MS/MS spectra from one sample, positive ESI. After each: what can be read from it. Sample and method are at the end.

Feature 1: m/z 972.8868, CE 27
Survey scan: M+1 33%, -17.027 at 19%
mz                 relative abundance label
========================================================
81.069             0.138              C6H9+
95.085             0.175              C7H11+
97.100             0.059              C7H13+
109.101            0.101              C8H13+
121.100            0.051              C9H13+
123.116            0.071              C9H15+
263.235            0.103              C18H31O+
264.238            0.066
599.499            0.184
600.503            0.477
601.506            0.474
673.607            0.260              C44H81O4+
674.612            0.821
675.615            1.000
The ion is C62H118NO6+. This scan alone may not settle the call. Confidence 0.92. tR 15.6 min.

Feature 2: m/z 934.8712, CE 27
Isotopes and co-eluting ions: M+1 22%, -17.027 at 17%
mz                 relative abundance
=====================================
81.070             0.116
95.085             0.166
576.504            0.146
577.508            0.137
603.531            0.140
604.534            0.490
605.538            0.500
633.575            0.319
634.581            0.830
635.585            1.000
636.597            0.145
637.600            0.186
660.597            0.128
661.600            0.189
Tentative composition C59H114NO6+. The selected precursor is its M+2 isotope peak. Confidence 0.71. tR 15.7 min.

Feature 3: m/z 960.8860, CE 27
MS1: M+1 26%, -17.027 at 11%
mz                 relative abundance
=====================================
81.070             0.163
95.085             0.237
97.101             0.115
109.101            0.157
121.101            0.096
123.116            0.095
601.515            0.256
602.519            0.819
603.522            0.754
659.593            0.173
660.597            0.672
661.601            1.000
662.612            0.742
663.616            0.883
Tentative composition C61H116NO6+. The selected precursor is its M+2 isotope peak. Confidence 0.85. tR 15.7 min.

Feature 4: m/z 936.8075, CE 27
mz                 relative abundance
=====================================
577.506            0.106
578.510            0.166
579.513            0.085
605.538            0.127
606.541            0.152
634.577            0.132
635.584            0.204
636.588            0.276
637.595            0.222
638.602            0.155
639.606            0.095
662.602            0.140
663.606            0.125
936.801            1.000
Tentative composition C59H108NaO6+. The selected precursor is its M+1 isotope peak. The spectrum may be mixed. tR 15.7 min.

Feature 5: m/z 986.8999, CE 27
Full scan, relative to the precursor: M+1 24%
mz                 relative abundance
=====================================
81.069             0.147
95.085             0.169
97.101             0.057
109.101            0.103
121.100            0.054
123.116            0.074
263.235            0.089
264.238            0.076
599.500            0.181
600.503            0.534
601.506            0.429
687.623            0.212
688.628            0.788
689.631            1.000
Tentative composition C63H118NO6+. The selected precursor is its M+2 isotope peak. Confidence 0.69. tR 15.7 min.

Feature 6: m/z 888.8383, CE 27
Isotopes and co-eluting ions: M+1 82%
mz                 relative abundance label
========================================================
81.070             0.215              C6H9+
83.085             0.241              C6H11+
85.101             0.501              C6H13+
95.085             0.283              C7H11+
97.101             0.178              C7H13+
109.100            0.205              C8H13+
111.116            0.153              C8H15+
265.251            0.205              C18H33O+
589.513            0.250              C38H69O4+
589.558            0.794              C39H73O3+
591.529            0.322              C38H71O4+
591.574            0.891
601.515            1.000
603.530            0.945              C39H71O4+
The ion is C57H110NO5+. Likely class: Glycerolipids. This scan alone may not settle the call. Confidence 0.93. tR 15.7 min.

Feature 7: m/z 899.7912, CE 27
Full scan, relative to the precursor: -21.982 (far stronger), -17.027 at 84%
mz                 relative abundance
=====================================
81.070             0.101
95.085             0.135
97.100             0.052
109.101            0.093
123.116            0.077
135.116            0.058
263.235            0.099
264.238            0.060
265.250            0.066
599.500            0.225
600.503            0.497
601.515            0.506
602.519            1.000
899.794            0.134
Tentative composition C57H104NO6+. tR 15.8 min.

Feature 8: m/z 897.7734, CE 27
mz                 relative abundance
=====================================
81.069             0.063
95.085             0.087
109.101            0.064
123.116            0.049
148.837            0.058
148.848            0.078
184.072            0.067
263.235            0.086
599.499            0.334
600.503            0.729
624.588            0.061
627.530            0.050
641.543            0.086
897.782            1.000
Tentative composition C57H102NO6+. The spectrum may be mixed. tR 15.8 min.

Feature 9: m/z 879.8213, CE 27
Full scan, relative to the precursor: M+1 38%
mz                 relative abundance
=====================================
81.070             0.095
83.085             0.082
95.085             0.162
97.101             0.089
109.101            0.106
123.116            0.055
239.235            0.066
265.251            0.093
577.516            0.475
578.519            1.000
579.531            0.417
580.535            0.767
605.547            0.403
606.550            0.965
Tentative composition C55H108NO6+. tR 15.8 min.

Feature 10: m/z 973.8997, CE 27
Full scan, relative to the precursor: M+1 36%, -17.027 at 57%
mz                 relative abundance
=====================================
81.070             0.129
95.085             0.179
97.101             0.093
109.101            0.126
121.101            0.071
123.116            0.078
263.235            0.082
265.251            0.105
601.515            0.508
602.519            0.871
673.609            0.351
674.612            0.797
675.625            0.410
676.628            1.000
Tentative composition C62H118NO6+. tR 15.8 min.

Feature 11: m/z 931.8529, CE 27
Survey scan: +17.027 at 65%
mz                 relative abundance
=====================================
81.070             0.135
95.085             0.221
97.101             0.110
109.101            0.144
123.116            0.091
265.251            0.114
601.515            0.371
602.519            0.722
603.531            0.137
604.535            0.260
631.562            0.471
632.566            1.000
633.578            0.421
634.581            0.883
Fragments with one fitting formula: 123.116 C9H15+, 109.101 C8H13+, 97.101 C7H13+, 95.085 C7H11+, 81.070 C6H9+. Formula: undetermined. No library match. tR 15.9 min.

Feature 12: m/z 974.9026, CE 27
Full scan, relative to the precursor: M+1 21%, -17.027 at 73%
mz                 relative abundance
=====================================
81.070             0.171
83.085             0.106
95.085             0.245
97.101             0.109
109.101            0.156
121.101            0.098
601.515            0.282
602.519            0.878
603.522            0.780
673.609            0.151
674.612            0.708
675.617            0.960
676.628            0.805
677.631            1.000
Tentative composition C62H118NO6+. The selected precursor is its M+2 isotope peak. Confidence 0.82. tR 15.9 min.

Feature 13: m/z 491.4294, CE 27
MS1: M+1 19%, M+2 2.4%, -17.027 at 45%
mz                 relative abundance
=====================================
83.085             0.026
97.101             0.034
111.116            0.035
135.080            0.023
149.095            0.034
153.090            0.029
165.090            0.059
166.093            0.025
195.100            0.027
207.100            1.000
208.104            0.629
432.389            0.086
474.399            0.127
[M+NH4]+ of C31H52O3; a weak lead is alpha-TOCHOPHERYL ACETATE, CC(=O)Oc1c(C)c(C)c2c(c1C)CCC(C)(CCCC(C)CCCC(C)CCCC(C)C)O2 or something close to it. Likely class: Prenol lipids. The selected precursor is its M+1 isotope peak. Confidence 0.58. tR 15.9 min.

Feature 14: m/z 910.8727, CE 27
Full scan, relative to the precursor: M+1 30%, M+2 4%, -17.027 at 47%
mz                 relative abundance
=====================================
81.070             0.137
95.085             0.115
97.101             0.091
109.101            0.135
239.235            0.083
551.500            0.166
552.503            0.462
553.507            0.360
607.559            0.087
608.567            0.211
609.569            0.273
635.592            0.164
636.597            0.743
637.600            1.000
Tentative composition C57H114NO6+. The selected precursor is its M+2 isotope peak. Confidence 0.68. tR 16.1 min.

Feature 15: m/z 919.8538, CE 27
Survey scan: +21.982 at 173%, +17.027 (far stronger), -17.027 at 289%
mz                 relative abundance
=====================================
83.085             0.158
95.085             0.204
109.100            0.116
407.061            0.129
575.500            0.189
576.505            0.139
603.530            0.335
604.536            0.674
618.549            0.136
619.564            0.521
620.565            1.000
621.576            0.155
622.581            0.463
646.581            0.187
Tentative composition C58H112NO6+. tR 16.1 min.

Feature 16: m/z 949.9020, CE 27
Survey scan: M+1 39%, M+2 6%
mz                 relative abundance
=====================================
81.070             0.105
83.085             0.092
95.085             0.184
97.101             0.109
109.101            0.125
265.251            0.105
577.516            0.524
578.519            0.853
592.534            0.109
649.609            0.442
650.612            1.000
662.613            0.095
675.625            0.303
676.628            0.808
Tentative composition C60H118NO6+. tR 16.1 min.

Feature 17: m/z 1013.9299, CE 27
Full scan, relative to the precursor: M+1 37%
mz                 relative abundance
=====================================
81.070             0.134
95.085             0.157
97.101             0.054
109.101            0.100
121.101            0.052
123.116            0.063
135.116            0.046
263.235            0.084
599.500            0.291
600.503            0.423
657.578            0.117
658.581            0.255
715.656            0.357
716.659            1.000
Tentative composition C65H122NO6+. tR 16.1 min.

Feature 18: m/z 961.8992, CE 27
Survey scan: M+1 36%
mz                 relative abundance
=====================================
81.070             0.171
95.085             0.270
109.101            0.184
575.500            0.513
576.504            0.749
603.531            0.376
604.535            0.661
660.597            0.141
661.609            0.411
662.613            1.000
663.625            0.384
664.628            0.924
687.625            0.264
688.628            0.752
Tentative composition C61H118NO6+. tR 16.2 min.

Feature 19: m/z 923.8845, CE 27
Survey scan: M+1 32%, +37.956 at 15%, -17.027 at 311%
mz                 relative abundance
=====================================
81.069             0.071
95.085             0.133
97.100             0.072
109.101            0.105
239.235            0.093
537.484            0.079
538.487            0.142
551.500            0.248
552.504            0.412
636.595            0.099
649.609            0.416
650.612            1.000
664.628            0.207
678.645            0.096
Tentative composition C58H116NO6+. tR 16.2 min.

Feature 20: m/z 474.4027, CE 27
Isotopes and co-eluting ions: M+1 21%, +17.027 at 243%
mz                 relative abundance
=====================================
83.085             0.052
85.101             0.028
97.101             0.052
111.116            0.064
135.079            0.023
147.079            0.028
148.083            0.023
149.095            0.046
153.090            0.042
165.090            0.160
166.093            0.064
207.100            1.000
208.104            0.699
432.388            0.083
[M+H]+ of C31H52O3; a weak lead is alpha-TOCHOPHERYL ACETATE, CC(=O)Oc1c(C)c(C)c2c(c1C)CCC(C)(CCCC(C)CCCC(C)CCCC(C)C)O2 or something close to it. The selected precursor is its M+1 isotope peak. Confidence 0.66. tR 16.2 min.

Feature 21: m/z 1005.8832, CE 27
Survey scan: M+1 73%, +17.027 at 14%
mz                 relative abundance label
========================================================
111.965            0.022
148.812            0.022
148.821            0.021
148.830            0.029
148.841            0.036
148.850            0.035
601.516            0.035
623.497            0.140              C39H68NaO4+
703.658            0.026
710.552            0.025
723.621            0.054
725.637            0.082
937.812            0.060              C59H110NaO6+ loss of C5H8
1005.875           1.000              precursor
Tentative composition C64H118NaO6+. tR 16.2 min.

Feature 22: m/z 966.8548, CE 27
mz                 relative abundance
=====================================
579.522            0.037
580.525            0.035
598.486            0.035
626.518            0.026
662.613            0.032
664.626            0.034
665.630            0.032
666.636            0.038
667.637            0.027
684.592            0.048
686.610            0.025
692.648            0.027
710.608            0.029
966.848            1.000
Tentative composition C61H114NaO6+. The selected precursor is its M+1 isotope peak. Confidence 0.86. tR 16.3 min.

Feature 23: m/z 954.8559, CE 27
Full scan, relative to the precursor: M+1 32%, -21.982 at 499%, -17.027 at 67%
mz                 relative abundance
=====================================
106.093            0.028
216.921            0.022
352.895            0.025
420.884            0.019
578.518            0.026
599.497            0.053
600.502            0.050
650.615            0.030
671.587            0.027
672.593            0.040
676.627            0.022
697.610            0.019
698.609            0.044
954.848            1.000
Tentative composition C60H114NaO6+. tR 16.3 min.

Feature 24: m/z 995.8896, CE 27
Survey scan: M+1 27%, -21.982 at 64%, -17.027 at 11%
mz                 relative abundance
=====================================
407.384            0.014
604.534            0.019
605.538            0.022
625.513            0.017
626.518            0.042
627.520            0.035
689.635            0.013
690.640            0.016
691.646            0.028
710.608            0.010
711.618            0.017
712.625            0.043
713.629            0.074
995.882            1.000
The ion is C63H118NaO6+. The selected precursor is its M+2 isotope peak. tR 16.3 min.

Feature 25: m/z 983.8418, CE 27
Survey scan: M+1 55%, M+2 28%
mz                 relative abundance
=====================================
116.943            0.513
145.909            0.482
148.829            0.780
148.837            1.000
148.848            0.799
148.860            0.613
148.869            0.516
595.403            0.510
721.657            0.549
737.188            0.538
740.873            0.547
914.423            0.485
The ion is C61H116KO6+. Another ion of the same compound would help confirm this. Some main peaks are unassigned, so the spectrum may be mixed. tR 16.4 min.

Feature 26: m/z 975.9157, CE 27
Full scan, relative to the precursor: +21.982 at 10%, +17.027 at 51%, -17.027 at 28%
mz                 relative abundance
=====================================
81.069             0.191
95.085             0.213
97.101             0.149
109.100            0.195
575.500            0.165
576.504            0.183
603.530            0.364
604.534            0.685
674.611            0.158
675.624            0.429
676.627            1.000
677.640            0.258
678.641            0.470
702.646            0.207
Fragments with one fitting formula: 109.100 C8H13+, 97.101 C7H13+, 95.085 C7H11+, 81.069 C6H9+. Formula: undetermined. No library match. tR 16.6 min.

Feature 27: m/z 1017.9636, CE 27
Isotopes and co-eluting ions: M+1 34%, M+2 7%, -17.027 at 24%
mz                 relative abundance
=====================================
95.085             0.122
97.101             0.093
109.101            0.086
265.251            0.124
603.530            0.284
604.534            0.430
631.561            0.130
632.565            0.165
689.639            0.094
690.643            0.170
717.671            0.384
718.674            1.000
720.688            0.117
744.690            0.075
Tentative composition C65H126NO6+. tR 16.6 min.

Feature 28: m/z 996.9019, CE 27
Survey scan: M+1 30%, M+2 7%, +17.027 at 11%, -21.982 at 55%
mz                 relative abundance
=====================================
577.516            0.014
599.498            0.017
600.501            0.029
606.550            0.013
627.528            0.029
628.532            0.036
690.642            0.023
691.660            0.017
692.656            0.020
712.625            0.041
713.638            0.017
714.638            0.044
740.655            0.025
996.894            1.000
The ion is C63H120NaO6+. Likely class: Glycerolipids. The selected precursor is its M+1 isotope peak. Confidence 0.94. tR 16.6 min.

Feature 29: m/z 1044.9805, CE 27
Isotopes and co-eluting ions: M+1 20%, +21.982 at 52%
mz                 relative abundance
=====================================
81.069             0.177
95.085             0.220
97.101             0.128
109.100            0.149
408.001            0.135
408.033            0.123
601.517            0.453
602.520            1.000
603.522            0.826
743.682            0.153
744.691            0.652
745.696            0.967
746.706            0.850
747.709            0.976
The ion is C67H128NO6+. Likely class: Glycerolipids. The selected precursor is its M+2 isotope peak. Confidence 0.94. tR 16.7 min.

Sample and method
Sample origin: Helicoverpa armigera
Instrument: Thermo Fusion Tribrid Orbitrap
Run details: method: positive mode; time: mid response (12-24 h); treatment: artificial diet with rCanPI-7 protease inhibitor; medium: artificial diet; material: whole larvae; sample source: Mid
Title: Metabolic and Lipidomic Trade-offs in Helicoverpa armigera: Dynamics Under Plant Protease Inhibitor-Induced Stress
